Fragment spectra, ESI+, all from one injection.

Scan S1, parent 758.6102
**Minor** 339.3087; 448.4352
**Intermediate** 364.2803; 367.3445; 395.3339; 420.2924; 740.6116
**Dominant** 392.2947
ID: Tentative composition C43H85NO7P+. Estimated probability 0.66. It comes off at 1460 s.
Peak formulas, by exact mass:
- 392.2947: C20H43NO4P+
- 395.3339: C28H43O+

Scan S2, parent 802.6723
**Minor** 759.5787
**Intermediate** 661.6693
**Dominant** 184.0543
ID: Tentative composition C46H93NO7P+. A better scan would help confirm this. Some main peaks are unassigned, so the spectrum may be mixed. It comes off at 1461 s.

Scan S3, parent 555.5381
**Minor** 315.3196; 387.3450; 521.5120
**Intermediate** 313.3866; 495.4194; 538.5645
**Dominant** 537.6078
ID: Tentative composition C35H71O4+. This ion alone may not settle the call. Some main peaks are unassigned, so the spectrum may be mixed. It comes off at 1464 s.

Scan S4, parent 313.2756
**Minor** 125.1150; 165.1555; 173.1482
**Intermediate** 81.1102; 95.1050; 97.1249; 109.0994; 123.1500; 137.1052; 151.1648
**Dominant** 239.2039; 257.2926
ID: The ion is C19H37O3+. A better scan would help confirm this. Some main peaks are unassigned, so the spectrum may be mixed. It comes off at 1464 s.

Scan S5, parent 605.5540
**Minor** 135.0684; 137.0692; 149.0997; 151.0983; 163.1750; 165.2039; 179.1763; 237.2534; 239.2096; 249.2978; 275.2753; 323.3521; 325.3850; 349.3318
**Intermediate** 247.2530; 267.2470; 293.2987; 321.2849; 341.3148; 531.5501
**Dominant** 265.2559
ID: Tentative composition C39H73O4+. A better scan would help confirm this. Some main peaks are unassigned, so the spectrum may be mixed. It comes off at 1467 s.

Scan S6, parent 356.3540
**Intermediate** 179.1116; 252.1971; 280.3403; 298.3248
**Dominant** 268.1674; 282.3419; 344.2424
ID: Tentative composition C22H46NO2+. Some main peaks are unassigned, so the spectrum may be mixed. It comes off at 1469 s.

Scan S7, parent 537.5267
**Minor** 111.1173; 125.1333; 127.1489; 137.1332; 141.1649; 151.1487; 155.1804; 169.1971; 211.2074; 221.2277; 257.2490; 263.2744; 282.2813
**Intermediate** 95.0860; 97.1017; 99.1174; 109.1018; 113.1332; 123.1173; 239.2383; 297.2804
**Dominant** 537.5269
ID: Ranked ion formulas (unconfirmed): C35H69O3+ (96% of fragment height). If right, neutral C35H68O3, [M+H]+. If C35H69O3+: fragment formulas: 297.2804 C19H37O2+, 263.2744 C19H35+, 257.2490 C16H33O2+, 239.2383 C16H31O+, 221.2277 C16H29+, 211.2074 C14H27O+, 155.1804 C11H23+, 151.1487 C11H19+, 141.1649 C10H21+, 137.1332 C10H17+, 127.1489 C9H19+, 125.1333 C9H17+, 123.1173 C9H15+, 113.1332 C8H17+, 111.1173 C8H15+, 109.1018 C8H13+, 99.1174 C7H15+, 97.1017 C7H13+, 95.0860 C7H11+. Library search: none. It comes off at 1471 s.

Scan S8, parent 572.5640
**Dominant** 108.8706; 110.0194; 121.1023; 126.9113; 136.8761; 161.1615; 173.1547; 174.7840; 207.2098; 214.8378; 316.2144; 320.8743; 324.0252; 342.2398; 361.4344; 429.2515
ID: Tentative composition C35H74NO4+. A better scan would help confirm this. It comes off at 1472 s.

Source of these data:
Species: Homo sapiens
Acquired on: LTQ Orbitrap Velos
Sample metadata: strain: HEK293T; material: cells; time: 48 h; treatment: viral protein N plasmid
Title: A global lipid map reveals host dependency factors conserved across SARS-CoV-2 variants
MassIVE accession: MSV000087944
